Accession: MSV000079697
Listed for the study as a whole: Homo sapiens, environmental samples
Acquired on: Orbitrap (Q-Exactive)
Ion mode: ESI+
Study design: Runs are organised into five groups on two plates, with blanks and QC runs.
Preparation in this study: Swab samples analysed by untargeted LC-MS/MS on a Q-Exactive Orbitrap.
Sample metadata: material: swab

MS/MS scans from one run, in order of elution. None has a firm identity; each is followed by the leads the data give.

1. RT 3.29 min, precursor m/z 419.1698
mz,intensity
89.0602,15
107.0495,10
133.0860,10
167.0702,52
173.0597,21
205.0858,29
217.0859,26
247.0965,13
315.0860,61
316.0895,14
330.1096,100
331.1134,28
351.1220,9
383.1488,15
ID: Likely syringaresinol, COc1cc(C2OCC3C(c4cc(OC)c(O)c(OC)c4)OCC23)cc(OC)c1O or a close isomer (C22H26O8, [M+H]+).
Peaks:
  89.0602 C4H9O2+
  107.0495 C7H7O+
  133.0860 C6H13O3+
  167.0702 C9H11O3+
  173.0597 C11H9O2+
  205.0858 C12H13O3+
  217.0859 C13H13O3+
  247.0965 C14H15O4+ loss of C8H12O4
  315.0860 C17H15O6+ loss of C5H12O2
  330.1096 C18H18O6+•
  351.1220 C21H19O5+ loss of CH8O3
  383.1488 C22H23O6+ loss of 2 H2O
Possible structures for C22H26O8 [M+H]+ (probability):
  33% syringaresinol, COc1cc(C2OCC3C(c4cc(OC)c(O)c(OC)c4)OCC23)cc(OC)c1O
  67% other

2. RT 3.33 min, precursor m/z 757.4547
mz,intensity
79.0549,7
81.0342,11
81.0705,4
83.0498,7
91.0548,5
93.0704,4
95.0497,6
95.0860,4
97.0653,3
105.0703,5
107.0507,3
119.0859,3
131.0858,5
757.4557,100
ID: Ion formula probably C34H70NaO16+. This ion alone may not settle the call.
Peaks:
  79.0549 C6H7+
  81.0342 C5H5O+
  81.0705 C6H9+
  83.0498 C5H7O+
  91.0548 C7H7+
  93.0704 C7H9+
  95.0497 C6H7O+
  95.0860 C7H11+
  97.0653 C6H9O+
  105.0703 C8H9+
  119.0859 C9H11+
  131.0858 C10H11+
  757.4557 C34H70NaO16+ (precursor)

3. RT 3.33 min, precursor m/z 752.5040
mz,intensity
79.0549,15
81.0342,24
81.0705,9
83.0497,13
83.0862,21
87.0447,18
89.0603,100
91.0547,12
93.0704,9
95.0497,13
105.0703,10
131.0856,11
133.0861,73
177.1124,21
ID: Ion formula probably C34H74NO16+. A better scan would help confirm this.
Peaks:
  79.0549 C6H7+
  81.0342 C5H5O+
  81.0705 C6H9+
  83.0497 C5H7O+
  83.0862 C6H11+
  87.0447 C4H7O2+
  89.0603 C4H9O2+
  91.0547 C7H7+
  93.0704 C7H9+
  95.0497 C6H7O+
  105.0703 C8H9+
  131.0856 C10H11+
  133.0861 C6H13O3+
  177.1124 C8H17O4+

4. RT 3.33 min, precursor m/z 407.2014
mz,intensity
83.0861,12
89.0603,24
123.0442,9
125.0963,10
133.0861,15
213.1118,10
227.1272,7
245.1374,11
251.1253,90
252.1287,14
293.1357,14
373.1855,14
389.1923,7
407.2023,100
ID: By mass alone: 89.0603 C4H9O2+, 83.0861 C6H11+. Often a marker: 89.0603 (polyethylene glycol unit); isomers are possible. Ranked ion formulas (unconfirmed): C17H31N2O9+, score 0.44. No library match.

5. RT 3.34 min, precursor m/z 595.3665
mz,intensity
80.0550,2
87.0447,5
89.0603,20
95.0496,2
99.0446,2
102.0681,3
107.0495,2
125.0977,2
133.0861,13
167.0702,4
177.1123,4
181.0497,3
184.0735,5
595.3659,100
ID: Ion formula probably C27H56NaO12+. This ion alone may not settle the call.
Peaks:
  87.0447 C4H7O2+
  89.0603 C4H9O2+
  95.0496 C6H7O+
  99.0446 C5H7O2+
  107.0495 C7H7O+
  133.0861 C6H13O3+
  167.0702 C9H11O3+
  177.1123 C8H17O4+
  181.0497 C9H9O4+
  184.0735 C9H12O4+•
  595.3659 C27H56NaO12+ (precursor)

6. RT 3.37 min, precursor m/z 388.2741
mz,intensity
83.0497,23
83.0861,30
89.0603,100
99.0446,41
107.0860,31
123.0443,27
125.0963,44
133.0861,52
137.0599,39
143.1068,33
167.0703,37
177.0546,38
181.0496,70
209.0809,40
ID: By mass alone: 125.0963 C8H13O+, 123.0443 C7H7O2+, 107.0860 C8H11+, 99.0446 C5H7O2+, 89.0603 C4H9O2+, 83.0861 C6H11+, 83.0497 C5H7O+. Often a marker: 89.0603 (polyethylene glycol unit); isomers are possible. No confident formula. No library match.

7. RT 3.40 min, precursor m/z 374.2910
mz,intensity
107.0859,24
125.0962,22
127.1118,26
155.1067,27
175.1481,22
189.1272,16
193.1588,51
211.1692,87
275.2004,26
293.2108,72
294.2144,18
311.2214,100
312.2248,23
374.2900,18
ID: Ion formula probably C20H40NO5+. A better scan would help confirm this.
Peaks:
  107.0859 C8H11+
  125.0962 C8H13O+
  127.1118 C8H15O+
  155.1067 C9H15O2+
  175.1481 C13H19+ loss of C7H21NO5
  189.1272 C13H17O+ loss of C7H23NO4
  193.1588 C13H21O+ loss of C7H19NO4
  211.1692 C13H23O2+ loss of C7H17NO3
  275.2004 C18H27O2+ loss of C2H13NO3
  293.2108 C18H29O3+ loss of C2H11NO2
  311.2214 C18H31O4+ loss of C2H9NO
  374.2900 C20H40NO5+ (precursor)

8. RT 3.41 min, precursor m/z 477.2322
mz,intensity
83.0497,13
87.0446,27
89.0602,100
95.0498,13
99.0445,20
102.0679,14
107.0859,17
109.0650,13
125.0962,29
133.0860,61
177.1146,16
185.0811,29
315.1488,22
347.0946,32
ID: By mass alone: 107.0859 C8H11+, 99.0445 C5H7O2+, 95.0498 C6H7O+, 89.0602 C4H9O2+, 87.0446 C4H7O2+, 83.0497 C5H7O+. Often a marker: 89.0602 (polyethylene glycol unit); isomers are possible. No confident formula. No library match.

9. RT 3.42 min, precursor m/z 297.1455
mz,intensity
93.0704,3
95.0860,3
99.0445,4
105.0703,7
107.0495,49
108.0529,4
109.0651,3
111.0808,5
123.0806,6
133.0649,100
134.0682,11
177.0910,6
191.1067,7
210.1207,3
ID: Ion formula probably C17H22NaO3+. This ion alone may not settle the call.
Peaks:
  99.0445 C5H7O2+ loss of C12H15NaO
  105.0703 C8H9+ loss of C9H13NaO3
  107.0495 C7H7O+ loss of C10H15NaO2
  111.0808 C7H11O+ loss of C10H11NaO2
  133.0649 C9H9O+ loss of C8H13NaO2
  177.0910 C11H13O2+ loss of C6H9NaO
  191.1067 C12H15O2+ loss of C5H7NaO

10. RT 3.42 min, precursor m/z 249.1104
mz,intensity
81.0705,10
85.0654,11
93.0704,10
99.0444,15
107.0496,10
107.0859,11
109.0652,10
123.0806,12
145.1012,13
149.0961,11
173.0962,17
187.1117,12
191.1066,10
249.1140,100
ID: By mass alone: 145.1012 C11H13+, 109.0652 C7H9O+, 107.0859 C8H11+, 107.0496 C7H7O+, 99.0444 C5H7O2+, 93.0704 C7H9+, 85.0654 C5H9O+, 81.0705 C6H9+. No confident formula. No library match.

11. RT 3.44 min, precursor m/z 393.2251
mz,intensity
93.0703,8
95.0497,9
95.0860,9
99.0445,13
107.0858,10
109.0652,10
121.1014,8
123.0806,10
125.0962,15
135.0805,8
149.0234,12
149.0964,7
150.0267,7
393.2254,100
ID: Ion formula probably C22H33O6+. A better scan would help confirm this.
Peaks:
  93.0703 C7H9+
  95.0497 C6H7O+
  95.0860 C7H11+
  99.0445 C5H7O2+
  107.0858 C8H11+
  109.0652 C7H9O+
  121.1014 C9H13+
  125.0962 C8H13O+
  135.0805 C9H11O+
  149.0234 C8H5O3+
  149.0964 C10H13O+
  393.2254 C22H33O6+ (precursor)

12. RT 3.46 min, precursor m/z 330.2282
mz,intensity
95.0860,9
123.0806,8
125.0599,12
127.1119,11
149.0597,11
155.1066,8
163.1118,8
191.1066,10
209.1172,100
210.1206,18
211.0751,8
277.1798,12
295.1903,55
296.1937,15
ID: C17H32NO5+; most likely C17H28O5 as [M+NH4]+. No structure assigned. Some main peaks are unassigned, so the spectrum may be mixed.

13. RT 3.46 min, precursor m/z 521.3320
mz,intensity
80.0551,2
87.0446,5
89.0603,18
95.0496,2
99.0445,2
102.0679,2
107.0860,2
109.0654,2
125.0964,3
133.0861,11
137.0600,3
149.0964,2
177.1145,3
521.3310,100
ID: Ranked ion formulas (unconfirmed): C26H49O10+, score 0.63. The first would be C26H48O10 as [M+H]+. Under C26H49O10+: fragments: 149.0964 C10H13O+, 137.0600 C8H9O2+, 133.0861 C6H13O3+, 125.0964 C8H13O+, 109.0654 C7H9O+, 107.0860 C8H11+, 99.0445 C5H7O2+, 95.0496 C6H7O+, 89.0603 C4H9O2+, 87.0446 C4H7O2+. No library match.

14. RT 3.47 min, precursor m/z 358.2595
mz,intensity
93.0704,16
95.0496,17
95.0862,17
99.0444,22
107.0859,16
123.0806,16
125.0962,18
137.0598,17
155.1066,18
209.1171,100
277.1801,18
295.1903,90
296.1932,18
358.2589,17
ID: C19H36NO5+; most likely C19H32O5 as [M+NH4]+. No structure assigned. A better scan would help confirm this.
Peaks:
  93.0704 C7H9+
  95.0496 C6H7O+
  95.0862 C7H11+
  99.0444 C5H7O2+
  107.0859 C8H11+
  125.0962 C8H13O+
  137.0598 C8H9O2+
  155.1066 C9H15O2+
  277.1801 C17H25O3+ loss of C2H11NO2
  295.1903 C17H27O4+ loss of C2H9NO
  358.2589 C19H36NO5+ (precursor)

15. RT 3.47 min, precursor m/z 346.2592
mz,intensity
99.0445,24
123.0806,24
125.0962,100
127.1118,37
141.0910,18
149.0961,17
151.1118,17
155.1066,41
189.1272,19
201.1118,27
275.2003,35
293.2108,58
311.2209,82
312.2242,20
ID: C18H36NO5+; most likely C18H32O5 as [M+NH4]+. No structure assigned.
Peaks:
  99.0445 C5H7O2+
  125.0962 C8H13O+
  127.1118 C8H15O+
  141.0910 C8H13O2+
  149.0961 C10H13O+ loss of C8H23NO4
  151.1118 C10H15O+ loss of C8H21NO4
  155.1066 C9H15O2+ loss of C9H21NO3
  189.1272 C13H17O+ loss of C5H19NO4
  201.1118 C10H17O4+ loss of C8H19NO
  275.2003 C18H27O2+ loss of H9NO3
  293.2108 C18H29O3+ loss of 2 H2O + NH3
  311.2209 C18H31O4+ loss of H2O + NH3

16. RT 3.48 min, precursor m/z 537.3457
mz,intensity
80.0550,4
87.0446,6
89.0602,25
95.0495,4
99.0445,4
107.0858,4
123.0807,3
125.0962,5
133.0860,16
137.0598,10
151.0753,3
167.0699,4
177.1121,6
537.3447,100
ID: By mass alone: 107.0858 C8H11+, 99.0445 C5H7O2+, 95.0495 C6H7O+, 89.0602 C4H9O2+, 87.0446 C4H7O2+. Often a marker: 89.0602 (polyethylene glycol unit); isomers are possible. No confident formula. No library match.

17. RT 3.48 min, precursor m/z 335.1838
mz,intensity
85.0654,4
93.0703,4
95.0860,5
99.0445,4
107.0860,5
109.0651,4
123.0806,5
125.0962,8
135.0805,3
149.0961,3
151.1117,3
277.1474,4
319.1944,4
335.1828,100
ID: C17H28NaO5+; most likely C17H28O5 as [M+Na]+. No structure assigned. A better scan would help confirm this.
Peaks:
  85.0654 C5H9O+
  93.0703 C7H9+
  95.0860 C7H11+
  99.0445 C5H7O2+
  107.0860 C8H11+
  109.0651 C7H9O+
  125.0962 C8H13O+
  135.0805 C9H11O+
  149.0961 C10H13O+ loss of C7H15NaO4
  151.1117 C10H15O+ loss of C7H13NaO4
  335.1828 C17H28NaO5+ (precursor)

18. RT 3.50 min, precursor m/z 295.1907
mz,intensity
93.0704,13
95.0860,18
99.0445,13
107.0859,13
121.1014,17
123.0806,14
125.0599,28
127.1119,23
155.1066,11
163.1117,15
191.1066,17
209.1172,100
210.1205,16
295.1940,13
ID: C17H27O4+; most likely C17H26O4 as [M+H]+. No structure assigned.
Peaks:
  93.0704 C7H9+
  95.0860 C7H11+
  99.0445 C5H7O2+ loss of C12H20O2
  107.0859 C8H11+ loss of C9H16O4
  121.1014 C9H13+ loss of C8H14O4
  125.0599 C7H9O2+ loss of C10H18O2
  127.1119 C8H15O+ loss of C9H12O3
  155.1066 C9H15O2+ loss of C8H12O2
  163.1117 C11H15O+ loss of C6H12O3
  191.1066 C12H15O2+ loss of C5H12O2
  209.1172 C12H17O3+ loss of C5H10O
  295.1940 C17H27O4+ (precursor)

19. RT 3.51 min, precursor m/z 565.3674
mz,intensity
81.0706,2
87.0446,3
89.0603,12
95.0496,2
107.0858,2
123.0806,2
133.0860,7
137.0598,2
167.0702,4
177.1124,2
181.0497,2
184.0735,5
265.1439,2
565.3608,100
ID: By mass alone: 107.0858 C8H11+, 95.0496 C6H7O+, 89.0603 C4H9O2+, 87.0446 C4H7O2+, 81.0706 C6H9+. Often a marker: 89.0603 (polyethylene glycol unit); isomers are possible. No confident formula. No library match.

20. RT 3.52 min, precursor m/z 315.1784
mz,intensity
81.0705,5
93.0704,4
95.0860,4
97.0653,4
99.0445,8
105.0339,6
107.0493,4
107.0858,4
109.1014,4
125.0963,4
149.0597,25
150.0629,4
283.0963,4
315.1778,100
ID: Tentatively Octyl beta-D-glucopyranoside, CCCCCCCCOC1OC(CO)C(O)C(O)C1O or a related isomer (C14H28O6, [M+Na]+). This ion alone may not settle the call.
Peaks:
  81.0705 C6H9+
  93.0704 C7H9+
  95.0860 C7H11+
  97.0653 C6H9O+
  99.0445 C5H7O2+
  105.0339 C7H5O+
  107.0493 C7H7O+
  107.0858 C8H11+
  109.1014 C8H13+
  125.0963 C8H13O+ loss of C6H15NaO5
  149.0597 C9H9O2+ loss of C5H19NaO4
  315.1778 C14H28NaO6+ (precursor)

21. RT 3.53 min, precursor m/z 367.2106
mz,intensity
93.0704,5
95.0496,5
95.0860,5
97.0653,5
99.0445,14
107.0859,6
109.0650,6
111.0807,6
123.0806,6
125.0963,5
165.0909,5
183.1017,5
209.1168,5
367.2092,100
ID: Ranked ion formulas (unconfirmed): C20H31O6+, score 0.66. Under C20H31O6+: assigned ions: 209.1168 C12H17O3+, 183.1017 C10H15O3+, 165.0909 C10H13O2+, 125.0963 C8H13O+, 111.0807 C7H11O+, 109.0650 C7H9O+, 107.0859 C8H11+, 99.0445 C5H7O2+, 97.0653 C6H9O+, 95.0860 C7H11+, 95.0496 C6H7O+, 93.0704 C7H9+. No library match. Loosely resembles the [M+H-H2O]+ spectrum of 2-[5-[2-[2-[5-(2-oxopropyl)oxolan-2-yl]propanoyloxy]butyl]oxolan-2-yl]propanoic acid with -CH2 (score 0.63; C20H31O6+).

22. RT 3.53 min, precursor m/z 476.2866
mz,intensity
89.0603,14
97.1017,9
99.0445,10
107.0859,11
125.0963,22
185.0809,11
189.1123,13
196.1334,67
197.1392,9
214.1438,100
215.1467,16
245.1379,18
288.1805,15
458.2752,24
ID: C23H42NO9+; most likely C23H41NO9 as [M+H]+. No structure assigned.
Peaks:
  89.0603 C4H9O2+
  97.1017 C7H13+
  99.0445 C5H7O2+
  107.0859 C8H11+
  125.0963 C8H13O+
  185.0809 C9H13O4+
  189.1123 C9H17O4+
  196.1334 C11H18NO2+
  214.1438 C11H20NO3+
  245.1379 C12H21O5+
  288.1805 C14H26NO5+ loss of C9H16O4
  458.2752 C23H40NO8+ loss of H2O
Possible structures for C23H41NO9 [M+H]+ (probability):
  14% O=C(O)CCCCCCCC(=O)OCC(O)COC(=O)CCCCCCCC(=O)NCCO (in silico)
  86% other

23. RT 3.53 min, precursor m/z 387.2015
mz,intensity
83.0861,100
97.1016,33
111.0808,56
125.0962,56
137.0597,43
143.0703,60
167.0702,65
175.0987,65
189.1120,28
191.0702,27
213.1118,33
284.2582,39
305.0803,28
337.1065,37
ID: By mass alone: 111.0808 C7H11O+, 97.1016 C7H13+, 83.0861 C6H11+. No confident formula. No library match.

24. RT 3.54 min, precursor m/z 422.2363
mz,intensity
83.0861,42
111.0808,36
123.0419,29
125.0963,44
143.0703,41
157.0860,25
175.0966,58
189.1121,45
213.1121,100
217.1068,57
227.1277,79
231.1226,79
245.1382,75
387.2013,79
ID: Ion formula probably C19H36NO9+.
Peaks:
  83.0861 C6H11+
  111.0808 C7H11O+
  125.0963 C8H13O+
  143.0703 C7H11O3+
  157.0860 C8H13O3+
  175.0966 C8H15O4+
  189.1121 C9H17O4+
  213.1121 C11H17O4+
  217.1068 C10H17O5+
  227.1277 C12H19O4+ loss of C7H17NO5
  231.1226 C11H19O5+ loss of C8H17NO4
  245.1382 C12H21O5+ loss of C7H15NO4
  387.2013 C19H31O8+ loss of H2O + NH3

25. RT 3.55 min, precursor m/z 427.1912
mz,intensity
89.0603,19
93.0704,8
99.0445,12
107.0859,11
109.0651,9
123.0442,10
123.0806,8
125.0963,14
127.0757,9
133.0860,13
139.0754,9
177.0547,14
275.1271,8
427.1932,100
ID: By mass alone: 127.0757 C7H11O2+, 125.0963 C8H13O+, 109.0651 C7H9O+, 107.0859 C8H11+, 99.0445 C5H7O2+, 93.0704 C7H9+, 89.0603 C4H9O2+. Often a marker: 89.0603 (polyethylene glycol unit); isomers are possible. No confident formula. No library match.

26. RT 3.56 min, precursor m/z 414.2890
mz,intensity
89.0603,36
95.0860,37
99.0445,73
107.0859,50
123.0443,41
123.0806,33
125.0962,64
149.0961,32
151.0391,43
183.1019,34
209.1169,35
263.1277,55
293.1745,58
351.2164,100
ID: By mass alone: 123.0443 C7H7O2+, 107.0859 C8H11+, 99.0445 C5H7O2+, 95.0860 C7H11+, 89.0603 C4H9O2+. Often a marker: 89.0603 (polyethylene glycol unit); isomers are possible. No confident formula. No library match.

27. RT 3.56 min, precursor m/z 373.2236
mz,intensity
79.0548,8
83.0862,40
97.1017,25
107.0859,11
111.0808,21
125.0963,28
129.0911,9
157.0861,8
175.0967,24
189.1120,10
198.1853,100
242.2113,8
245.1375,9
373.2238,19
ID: Ion formula probably C19H33O7+. A better scan would help confirm this.
Peaks:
  79.0548 C6H7+
  83.0862 C6H11+
  97.1017 C7H13+
  107.0859 C8H11+
  111.0808 C7H11O+
  125.0963 C8H13O+
  129.0911 C7H13O2+
  157.0861 C8H13O3+
  175.0967 C8H15O4+ loss of C11H18O3
  189.1120 C9H17O4+ loss of C10H16O3
  245.1375 C12H21O5+ loss of C7H12O2
  373.2238 C19H33O7+ (precursor)

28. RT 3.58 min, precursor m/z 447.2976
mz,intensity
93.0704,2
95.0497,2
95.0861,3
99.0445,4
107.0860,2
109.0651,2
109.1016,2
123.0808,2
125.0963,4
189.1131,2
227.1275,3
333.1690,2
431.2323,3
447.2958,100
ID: By mass alone: 109.1016 C8H13+, 109.0651 C7H9O+, 107.0860 C8H11+, 99.0445 C5H7O2+, 95.0861 C7H11+, 95.0497 C6H7O+, 93.0704 C7H9+. No confident formula. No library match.

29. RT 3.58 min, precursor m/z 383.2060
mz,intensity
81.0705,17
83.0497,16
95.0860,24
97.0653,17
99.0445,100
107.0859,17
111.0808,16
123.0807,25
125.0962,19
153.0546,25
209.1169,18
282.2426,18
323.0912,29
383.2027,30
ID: Ranked ion formulas (unconfirmed): C20H31O7+, score 0.61. Under C20H31O7+: peaks explained: 209.1169 C12H17O3+, 153.0546 C8H9O3+, 125.0962 C8H13O+, 111.0808 C7H11O+, 107.0859 C8H11+, 99.0445 C5H7O2+, 97.0653 C6H9O+, 95.0860 C7H11+, 83.0497 C5H7O+, 81.0705 C6H9+. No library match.
